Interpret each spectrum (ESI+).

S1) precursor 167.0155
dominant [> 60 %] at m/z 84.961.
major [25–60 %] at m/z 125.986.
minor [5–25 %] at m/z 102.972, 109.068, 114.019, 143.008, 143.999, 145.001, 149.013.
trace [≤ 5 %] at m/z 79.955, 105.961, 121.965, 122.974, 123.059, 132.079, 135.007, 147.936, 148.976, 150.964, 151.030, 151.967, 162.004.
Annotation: Probably not a sample metabolite as such: manganese adduct ion, MnC6H10NO+. Retention time: 36 s.

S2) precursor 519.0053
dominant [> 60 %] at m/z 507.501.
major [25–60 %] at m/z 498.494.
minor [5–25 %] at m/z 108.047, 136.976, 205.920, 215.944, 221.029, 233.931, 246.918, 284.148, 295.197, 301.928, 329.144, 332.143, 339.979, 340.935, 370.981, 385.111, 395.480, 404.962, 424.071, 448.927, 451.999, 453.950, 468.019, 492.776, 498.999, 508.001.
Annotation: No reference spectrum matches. No confident formula. Losses from the precursor: HF to 498.999. Retention time: 231 s.

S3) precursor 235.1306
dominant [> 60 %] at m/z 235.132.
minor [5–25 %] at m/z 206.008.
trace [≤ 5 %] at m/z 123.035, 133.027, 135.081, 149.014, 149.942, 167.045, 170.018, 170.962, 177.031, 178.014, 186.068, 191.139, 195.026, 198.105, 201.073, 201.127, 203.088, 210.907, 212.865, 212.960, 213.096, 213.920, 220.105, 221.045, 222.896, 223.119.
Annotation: Best ion formula, uncertain: C12H20NaO3+. Another ion of the same compound would help confirm this. Retention time: 323 s.

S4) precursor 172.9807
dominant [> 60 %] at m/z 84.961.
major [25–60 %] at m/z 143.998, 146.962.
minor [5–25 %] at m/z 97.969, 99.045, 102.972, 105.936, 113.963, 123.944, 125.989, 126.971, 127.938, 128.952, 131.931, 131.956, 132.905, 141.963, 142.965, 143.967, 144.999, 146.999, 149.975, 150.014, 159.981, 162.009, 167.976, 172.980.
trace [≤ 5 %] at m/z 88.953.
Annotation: Reads as inorganic or metal-containing ion. Retention time: 39 s.

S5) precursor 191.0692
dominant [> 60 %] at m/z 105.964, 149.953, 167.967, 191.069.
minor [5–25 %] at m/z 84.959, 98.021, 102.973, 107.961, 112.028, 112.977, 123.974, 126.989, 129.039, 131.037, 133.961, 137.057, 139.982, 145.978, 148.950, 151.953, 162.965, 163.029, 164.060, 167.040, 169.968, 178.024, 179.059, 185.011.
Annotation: Reads as inorganic or metal-containing ion. This scan alone may not settle the call. Retention time: 227 s.

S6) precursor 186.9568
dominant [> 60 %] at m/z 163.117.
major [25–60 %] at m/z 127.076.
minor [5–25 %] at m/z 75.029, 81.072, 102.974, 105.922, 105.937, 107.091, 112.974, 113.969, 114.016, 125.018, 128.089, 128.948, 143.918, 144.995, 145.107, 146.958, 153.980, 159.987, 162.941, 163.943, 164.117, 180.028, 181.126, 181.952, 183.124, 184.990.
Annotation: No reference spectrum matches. No confident formula. Retention time: 275 s.

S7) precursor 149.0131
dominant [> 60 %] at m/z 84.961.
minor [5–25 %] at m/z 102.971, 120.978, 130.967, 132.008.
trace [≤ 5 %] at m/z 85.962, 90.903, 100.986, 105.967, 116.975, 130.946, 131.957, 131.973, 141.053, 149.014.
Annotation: Reads as inorganic or metal-containing ion. Retention time: 130 s.

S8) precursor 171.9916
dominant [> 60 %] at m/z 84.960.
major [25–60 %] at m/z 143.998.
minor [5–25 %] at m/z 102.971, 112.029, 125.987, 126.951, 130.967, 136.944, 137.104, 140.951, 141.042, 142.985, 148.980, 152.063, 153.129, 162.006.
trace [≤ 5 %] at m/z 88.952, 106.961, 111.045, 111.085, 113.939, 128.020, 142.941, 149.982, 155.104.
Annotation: Reads as inorganic or metal-containing ion. Retention time: 92 s.

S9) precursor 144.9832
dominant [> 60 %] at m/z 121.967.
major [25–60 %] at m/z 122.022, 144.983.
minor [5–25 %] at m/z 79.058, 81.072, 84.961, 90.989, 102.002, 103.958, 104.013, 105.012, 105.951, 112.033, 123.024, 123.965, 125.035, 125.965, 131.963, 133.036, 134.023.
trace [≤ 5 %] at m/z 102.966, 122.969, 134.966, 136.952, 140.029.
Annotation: Reads as inorganic or metal-containing ion. Retention time: 198 s.

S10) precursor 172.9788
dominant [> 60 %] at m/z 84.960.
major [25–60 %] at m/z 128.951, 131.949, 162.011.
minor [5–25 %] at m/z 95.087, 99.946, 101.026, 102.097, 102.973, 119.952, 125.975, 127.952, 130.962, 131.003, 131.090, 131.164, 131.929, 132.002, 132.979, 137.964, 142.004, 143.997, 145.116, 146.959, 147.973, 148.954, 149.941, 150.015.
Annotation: Reads as inorganic or metal-containing ion. Retention time: 33 s.

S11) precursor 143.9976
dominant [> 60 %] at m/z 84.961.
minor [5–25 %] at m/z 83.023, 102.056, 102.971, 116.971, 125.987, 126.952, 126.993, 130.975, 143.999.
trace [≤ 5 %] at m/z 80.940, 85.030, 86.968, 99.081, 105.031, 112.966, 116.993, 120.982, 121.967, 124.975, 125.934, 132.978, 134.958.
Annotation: Reads as inorganic or metal-containing ion. Retention time: 157 s.

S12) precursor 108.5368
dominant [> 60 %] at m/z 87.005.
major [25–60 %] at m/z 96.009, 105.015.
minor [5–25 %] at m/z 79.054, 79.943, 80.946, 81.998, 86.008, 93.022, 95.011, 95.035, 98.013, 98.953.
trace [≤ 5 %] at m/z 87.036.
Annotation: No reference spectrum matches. No confident formula. Retention time: 211 s.

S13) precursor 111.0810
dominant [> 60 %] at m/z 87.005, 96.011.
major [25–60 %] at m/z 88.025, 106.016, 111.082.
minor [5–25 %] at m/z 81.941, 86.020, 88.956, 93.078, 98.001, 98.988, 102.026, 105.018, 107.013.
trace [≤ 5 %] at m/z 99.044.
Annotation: Best ion formula, uncertain: C7H11O+. May be an in-source fragment. Some main peaks are unassigned, so the spectrum may be mixed. Retention time: 290 s.

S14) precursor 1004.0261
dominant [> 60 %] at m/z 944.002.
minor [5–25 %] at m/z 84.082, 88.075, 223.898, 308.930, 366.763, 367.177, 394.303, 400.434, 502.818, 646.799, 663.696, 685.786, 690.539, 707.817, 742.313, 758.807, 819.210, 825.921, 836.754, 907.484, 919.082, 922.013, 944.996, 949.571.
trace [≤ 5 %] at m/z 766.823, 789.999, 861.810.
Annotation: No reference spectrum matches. No confident formula. Losses from the precursor: C2H4O2 to 944.002. Retention time: 90 s.

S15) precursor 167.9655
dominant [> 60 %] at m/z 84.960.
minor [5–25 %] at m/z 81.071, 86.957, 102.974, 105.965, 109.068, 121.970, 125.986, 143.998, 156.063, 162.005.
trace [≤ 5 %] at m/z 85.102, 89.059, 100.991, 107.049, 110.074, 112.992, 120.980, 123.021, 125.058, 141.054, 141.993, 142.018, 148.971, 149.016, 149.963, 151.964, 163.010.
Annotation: Reads as inorganic or metal-containing ion. This scan alone may not settle the call. Retention time: 170 s.

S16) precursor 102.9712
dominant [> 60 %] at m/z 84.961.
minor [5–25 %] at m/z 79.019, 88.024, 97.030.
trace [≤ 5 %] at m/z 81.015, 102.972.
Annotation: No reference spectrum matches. No confident formula. Losses from the precursor: H2O to 84.961. Retention time: 143 s.

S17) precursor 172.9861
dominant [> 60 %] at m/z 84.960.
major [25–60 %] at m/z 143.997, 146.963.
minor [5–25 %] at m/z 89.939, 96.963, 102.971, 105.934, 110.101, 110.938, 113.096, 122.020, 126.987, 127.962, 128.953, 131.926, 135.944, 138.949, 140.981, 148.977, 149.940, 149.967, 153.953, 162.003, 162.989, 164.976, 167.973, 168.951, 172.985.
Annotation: Reads as inorganic or metal-containing ion. Retention time: 40 s.

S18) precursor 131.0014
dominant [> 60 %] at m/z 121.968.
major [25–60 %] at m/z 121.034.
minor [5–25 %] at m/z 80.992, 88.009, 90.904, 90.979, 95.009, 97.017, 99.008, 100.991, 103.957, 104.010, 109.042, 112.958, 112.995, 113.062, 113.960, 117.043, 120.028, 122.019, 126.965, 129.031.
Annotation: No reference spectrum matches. No confident formula. Losses from the precursor: CH2O to 100.991. Retention time: 297 s.

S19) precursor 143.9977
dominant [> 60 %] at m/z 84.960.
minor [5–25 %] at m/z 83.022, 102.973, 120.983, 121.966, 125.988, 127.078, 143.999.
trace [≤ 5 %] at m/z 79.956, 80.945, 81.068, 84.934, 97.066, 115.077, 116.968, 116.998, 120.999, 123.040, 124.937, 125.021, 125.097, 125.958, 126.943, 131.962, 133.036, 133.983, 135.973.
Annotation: Reads as inorganic or metal-containing ion. Retention time: 122 s.

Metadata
Instrument: maXis 4G
Run details: run type: blank
Project: Nobel twin study blood plasma
